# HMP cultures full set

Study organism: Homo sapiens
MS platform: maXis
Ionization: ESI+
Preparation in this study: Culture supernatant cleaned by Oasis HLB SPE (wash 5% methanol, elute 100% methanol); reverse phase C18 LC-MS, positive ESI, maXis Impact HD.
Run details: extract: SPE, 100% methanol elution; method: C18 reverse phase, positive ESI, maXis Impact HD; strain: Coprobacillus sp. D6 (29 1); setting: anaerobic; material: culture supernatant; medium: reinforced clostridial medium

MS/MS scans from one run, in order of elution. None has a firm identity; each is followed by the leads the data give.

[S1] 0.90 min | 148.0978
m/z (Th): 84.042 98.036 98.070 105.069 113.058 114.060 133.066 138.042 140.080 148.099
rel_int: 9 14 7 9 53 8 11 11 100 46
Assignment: Tentative composition C6H14NO3+. A better scan would help confirm this. Much of the strong signal is not assigned to this ion.

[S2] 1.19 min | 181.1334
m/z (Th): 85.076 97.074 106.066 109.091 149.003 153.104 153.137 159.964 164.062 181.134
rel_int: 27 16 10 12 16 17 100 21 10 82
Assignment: Ion C10H17N2O+, likely [M+H]+ of C10H16N2O; structure open.

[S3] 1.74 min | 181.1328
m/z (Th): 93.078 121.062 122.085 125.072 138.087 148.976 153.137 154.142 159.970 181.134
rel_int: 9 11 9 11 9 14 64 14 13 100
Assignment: Tentative composition C10H17N2O+.

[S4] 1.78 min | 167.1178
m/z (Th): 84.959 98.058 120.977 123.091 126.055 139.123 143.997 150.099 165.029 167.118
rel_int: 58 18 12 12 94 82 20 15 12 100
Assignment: Tentative composition C9H15N2O+. A better scan would help confirm this. Much of the strong signal is not assigned to this ion.

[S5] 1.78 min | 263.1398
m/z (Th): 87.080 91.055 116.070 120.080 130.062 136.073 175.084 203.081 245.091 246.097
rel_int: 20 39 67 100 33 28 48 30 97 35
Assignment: Tentative composition C14H19N2O3+.

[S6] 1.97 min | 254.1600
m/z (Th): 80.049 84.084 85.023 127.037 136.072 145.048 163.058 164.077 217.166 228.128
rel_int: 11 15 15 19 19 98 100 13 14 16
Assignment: No confident match or formula.

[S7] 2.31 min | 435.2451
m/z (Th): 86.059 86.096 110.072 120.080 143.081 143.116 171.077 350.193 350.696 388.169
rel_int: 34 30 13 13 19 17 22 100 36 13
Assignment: Small ions: 86.096 C5H12N+, 86.059 C4H8NO+.

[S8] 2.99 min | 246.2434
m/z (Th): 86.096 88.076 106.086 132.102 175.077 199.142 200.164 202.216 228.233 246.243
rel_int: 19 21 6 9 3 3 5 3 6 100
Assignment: Tentative composition C14H32NO2+. (p = 0.87).
Assigned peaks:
  86.096 = C5H12N+
  88.076 = C4H10NO+
  106.086 = C4H12NO2+
  132.102 = C6H14NO2+
  202.216 = C12H28NO+
  228.233 = C14H30NO+
  246.243 = C14H32NO2+ (precursor)
Structure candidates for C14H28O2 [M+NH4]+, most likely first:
  Myristic acid, CCCCCCCCCCCCCC(=O)O, p=0.30
  Methyl tridecanoate, CCCCCCCCCCCCC(=O)OC, p=0.04
  other, p=0.66

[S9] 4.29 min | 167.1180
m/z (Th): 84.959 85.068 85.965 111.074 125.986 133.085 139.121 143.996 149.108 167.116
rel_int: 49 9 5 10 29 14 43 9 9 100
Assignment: Tentative composition C9H15N2O+. A better scan would help confirm this.

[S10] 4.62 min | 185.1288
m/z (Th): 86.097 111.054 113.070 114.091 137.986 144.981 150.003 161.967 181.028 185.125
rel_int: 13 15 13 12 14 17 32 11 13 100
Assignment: Small ions: 113.070 C5H9N2O+, 86.097 C5H12N+.

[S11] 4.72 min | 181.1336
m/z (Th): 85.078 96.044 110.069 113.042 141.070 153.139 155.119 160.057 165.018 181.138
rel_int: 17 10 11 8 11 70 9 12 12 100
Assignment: Formula candidates: C10H17N2O+, score 0.19. Losses from the precursor: CO to 153.139. Small ions: 153.139 C9H17N2+.

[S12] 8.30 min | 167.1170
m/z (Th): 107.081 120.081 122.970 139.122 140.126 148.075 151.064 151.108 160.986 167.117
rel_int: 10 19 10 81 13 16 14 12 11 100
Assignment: Losses from the precursor: CO to 139.122. Small ions: 139.122 C8H15N2+.

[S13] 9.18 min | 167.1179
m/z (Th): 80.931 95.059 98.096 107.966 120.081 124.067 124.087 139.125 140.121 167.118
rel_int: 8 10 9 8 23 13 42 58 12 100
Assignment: Tentative composition C9H15N2O+.

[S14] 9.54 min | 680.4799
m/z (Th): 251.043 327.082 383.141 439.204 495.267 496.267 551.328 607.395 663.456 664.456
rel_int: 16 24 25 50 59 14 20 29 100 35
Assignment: Likely Tris(2,4-di-tert-butylphenyl)phosphate, CC(C)(C)c1ccc(OP(=O)(Oc2ccc(C(C)(C)C)cc2C(C)(C)C)Oc2ccc(C(C)(C)C)cc2C(C)(C)C)c(C(C)(C)C)c1 (C42H63O4P, [M+NH4]+). Likely class: Organic phosphoric acids and derivatives. (p = 0.74).
Assigned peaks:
  383.141 = C22H24O4P+
  439.204 = C26H32O4P+
  495.267 = C30H40O4P+
  551.328 = C34H48O4P+
  663.456 = C42H64O4P+
Structure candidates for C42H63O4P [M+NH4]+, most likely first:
  Tris(2,4-di-tert-butylphenyl)phosphate, CC(C)(C)c1ccc(OP(=O)(Oc2ccc(C(C)(C)C)cc2C(C)(C)C)Oc2ccc(C(C)(C)C)cc2C(C)(C)C)c(C(C)(C)C)c1, p=0.74
  other, p=0.26

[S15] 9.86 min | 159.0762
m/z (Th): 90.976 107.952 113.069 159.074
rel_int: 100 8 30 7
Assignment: Tentative composition C6H11N2O3+. A better scan would help confirm this. Much of the strong signal is not assigned to this ion.
